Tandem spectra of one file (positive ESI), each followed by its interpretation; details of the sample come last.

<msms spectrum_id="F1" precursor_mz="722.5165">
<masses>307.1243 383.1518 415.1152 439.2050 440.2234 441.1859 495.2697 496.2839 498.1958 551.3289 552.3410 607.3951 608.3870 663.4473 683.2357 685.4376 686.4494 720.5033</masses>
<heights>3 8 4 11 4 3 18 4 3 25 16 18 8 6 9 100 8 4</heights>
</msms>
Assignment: Ion formula probably C39H74NNaO7P+. Another ion of the same compound would help confirm this. Much of the strong signal is not assigned to this ion. Eluted at 7.1 min.

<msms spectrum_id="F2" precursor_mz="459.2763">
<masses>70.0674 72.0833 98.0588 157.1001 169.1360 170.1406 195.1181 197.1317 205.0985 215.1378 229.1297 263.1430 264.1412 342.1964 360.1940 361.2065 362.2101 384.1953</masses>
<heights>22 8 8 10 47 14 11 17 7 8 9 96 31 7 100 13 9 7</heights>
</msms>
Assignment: Ion formula probably C27H39O6+. The call may need more than this one scan. Much of the strong signal is not assigned to this ion. Eluted at 2.5 min.

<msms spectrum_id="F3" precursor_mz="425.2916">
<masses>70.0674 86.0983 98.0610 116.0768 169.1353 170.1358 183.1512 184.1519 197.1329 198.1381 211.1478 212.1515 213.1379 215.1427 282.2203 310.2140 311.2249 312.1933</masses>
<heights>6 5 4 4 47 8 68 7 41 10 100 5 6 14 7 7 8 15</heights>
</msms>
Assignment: Ion formula probably C24H41O6+. The call may need more than this one scan. Eluted at 2.5 min.
Peak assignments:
  m/z 197.1329 C15H17+
  m/z 211.1478 C16H19+
  m/z 215.1427 C15H19O+
  m/z 311.2249 C18H31O4+

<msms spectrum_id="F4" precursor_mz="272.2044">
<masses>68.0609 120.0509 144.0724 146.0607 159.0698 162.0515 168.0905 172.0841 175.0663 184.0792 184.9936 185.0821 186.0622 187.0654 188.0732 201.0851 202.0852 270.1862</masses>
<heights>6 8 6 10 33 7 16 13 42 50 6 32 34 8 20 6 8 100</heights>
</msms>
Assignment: Ion formula probably C18H26NO+. A better scan would help confirm this. Eluted at 4.7 min.

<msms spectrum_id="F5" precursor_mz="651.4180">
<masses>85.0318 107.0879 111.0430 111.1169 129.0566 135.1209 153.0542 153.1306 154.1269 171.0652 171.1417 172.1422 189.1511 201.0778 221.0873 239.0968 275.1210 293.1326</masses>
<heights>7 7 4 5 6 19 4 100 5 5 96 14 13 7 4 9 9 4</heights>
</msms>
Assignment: Ion formula probably C36H59O10+. A better scan would help confirm this. Much of the strong signal is not assigned to this ion. Eluted at 4.8 min.

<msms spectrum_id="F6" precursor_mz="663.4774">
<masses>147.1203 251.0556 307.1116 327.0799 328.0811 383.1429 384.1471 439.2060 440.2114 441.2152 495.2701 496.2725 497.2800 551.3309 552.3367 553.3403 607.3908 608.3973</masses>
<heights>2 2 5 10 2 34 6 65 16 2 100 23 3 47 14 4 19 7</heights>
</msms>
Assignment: Ion formula probably C37H68NaO8+. The call may need more than this one scan. Much of the strong signal is not assigned to this ion. Eluted at 7.1 min.

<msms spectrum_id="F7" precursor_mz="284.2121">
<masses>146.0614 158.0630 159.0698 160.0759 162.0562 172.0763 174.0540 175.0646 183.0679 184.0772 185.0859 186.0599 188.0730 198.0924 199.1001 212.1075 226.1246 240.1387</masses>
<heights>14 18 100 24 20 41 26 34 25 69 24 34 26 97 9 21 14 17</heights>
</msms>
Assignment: Reads as calcium adduct ion (CaC14H32N2O+). Eluted at 4.3 min.

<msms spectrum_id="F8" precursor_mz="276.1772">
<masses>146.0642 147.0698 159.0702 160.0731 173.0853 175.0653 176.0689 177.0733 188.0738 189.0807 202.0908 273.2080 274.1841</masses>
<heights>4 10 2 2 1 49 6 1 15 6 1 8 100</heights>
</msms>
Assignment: Reads as calcium adduct ion (CaC16H28O+). Eluted at 4.4 min.

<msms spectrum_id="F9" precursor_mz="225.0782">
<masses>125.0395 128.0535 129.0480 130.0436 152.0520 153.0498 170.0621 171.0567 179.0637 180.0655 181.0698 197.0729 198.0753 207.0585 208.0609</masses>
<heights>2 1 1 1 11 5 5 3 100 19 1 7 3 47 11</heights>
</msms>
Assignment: Ion formula probably C12H9N4O+. Much of the strong signal is not assigned to this ion. Eluted at 3.4 min.

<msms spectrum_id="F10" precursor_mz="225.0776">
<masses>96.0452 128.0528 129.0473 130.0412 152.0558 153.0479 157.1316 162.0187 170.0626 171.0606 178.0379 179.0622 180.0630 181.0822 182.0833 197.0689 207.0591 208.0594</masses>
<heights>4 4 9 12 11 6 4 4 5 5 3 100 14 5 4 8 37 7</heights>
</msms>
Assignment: Ion formula probably C12H9N4O+. Much of the strong signal is not assigned to this ion. Eluted at 3.0 min.

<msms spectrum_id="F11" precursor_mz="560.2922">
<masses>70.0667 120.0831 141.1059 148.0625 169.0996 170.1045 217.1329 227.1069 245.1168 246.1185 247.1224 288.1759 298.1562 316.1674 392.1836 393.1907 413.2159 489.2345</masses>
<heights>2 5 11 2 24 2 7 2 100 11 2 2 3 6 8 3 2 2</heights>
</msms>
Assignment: Ion C24H42N5O10+, likely [M+H]+ of C24H41N5O10; structure open. A better scan would help confirm this. Eluted at 2.4 min.
Ranked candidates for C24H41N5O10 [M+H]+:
  CCC(C)C(NC(=O)C(CCC(=O)O)NC(=O)C(N)C(C)O)C(=O)N1CCCC1C(=O)NC(C(=O)O)C(C)O (in silico) 0.09
  CC(C)CC(NC(=O)C(CCC(=O)O)NC(=O)C(N)C(C)O)C(=O)N1CCCC1C(=O)NC(C(=O)O)C(C)O (in silico) 0.05
  not listed 0.86
Peak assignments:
  m/z 169.0996 C13H13+
  m/z 217.1329 C13H17N2O+
  m/z 245.1168 C15H17O3+

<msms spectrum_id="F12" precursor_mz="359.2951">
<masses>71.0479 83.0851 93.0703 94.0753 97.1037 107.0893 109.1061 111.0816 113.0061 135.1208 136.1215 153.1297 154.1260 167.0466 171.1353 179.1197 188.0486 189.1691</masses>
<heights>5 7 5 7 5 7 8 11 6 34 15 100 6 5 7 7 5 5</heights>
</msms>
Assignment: Ion formula probably C24H39O2+. Much of the strong signal is not assigned to this ion. Eluted at 4.9 min.

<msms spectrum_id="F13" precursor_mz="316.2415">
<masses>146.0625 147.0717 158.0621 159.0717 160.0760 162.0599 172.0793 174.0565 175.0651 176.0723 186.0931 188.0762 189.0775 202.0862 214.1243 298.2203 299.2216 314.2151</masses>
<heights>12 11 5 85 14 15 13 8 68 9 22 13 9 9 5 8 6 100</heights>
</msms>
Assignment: Reads as calcium adduct ion (CaC15H36N2O2+). A better scan would help confirm this. Eluted at 5.1 min.

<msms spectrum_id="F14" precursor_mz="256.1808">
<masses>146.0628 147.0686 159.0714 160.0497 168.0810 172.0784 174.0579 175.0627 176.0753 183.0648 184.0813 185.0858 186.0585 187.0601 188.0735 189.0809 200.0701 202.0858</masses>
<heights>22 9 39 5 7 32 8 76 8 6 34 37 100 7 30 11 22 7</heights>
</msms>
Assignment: Reads as calcium adduct ion (CaC12H28N2O+). Eluted at 4.2 min.

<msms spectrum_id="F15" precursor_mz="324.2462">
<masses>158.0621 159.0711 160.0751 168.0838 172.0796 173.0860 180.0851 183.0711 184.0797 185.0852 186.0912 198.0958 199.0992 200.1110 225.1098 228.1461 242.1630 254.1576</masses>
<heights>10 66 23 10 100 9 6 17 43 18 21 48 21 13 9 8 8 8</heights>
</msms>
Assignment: Reads as calcium adduct ion (CaC17H36N2O+). Eluted at 5.2 min.

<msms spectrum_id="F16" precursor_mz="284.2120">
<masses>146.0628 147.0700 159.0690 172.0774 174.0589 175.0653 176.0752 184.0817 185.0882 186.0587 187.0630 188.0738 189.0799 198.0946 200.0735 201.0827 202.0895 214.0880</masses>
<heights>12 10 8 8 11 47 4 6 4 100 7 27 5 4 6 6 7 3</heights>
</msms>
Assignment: Reads as calcium adduct ion (CaC14H32N2O+). Eluted at 4.7 min.

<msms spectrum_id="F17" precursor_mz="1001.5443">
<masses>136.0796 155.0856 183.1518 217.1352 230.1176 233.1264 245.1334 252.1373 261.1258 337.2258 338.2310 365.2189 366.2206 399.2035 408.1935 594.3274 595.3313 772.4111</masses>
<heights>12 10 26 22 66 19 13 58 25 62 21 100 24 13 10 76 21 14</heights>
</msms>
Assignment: Ion formula probably C47H73N10O14+. The call may need more than this one scan. Eluted at 2.9 min.
Ranked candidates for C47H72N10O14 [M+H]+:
  CC(C)CC(NC(=O)C(NC(=O)C1CCCN1C(=O)C(CCC(=O)O)NC(=O)C(CCC(N)=O)NC(=O)C(N)Cc1ccc(O)cc1)C(C)C)C(=O)NCC(=O)N1CCCC1C(=O)NC(C(=O)O)C(C)C 0.19
  not listed 0.81
Peak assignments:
  m/z 155.0856 C12H11+
  m/z 217.1352 C13H17N2O+
  m/z 252.1373 C17H18NO+

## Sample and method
Source: Pseudomonas aeruginosa
Acquired on: microTOF LC
Preparation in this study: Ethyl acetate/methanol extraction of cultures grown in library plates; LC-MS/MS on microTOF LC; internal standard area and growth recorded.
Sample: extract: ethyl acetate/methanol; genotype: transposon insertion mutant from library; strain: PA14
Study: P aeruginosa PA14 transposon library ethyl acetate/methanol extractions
Keywords: proteomics
Repository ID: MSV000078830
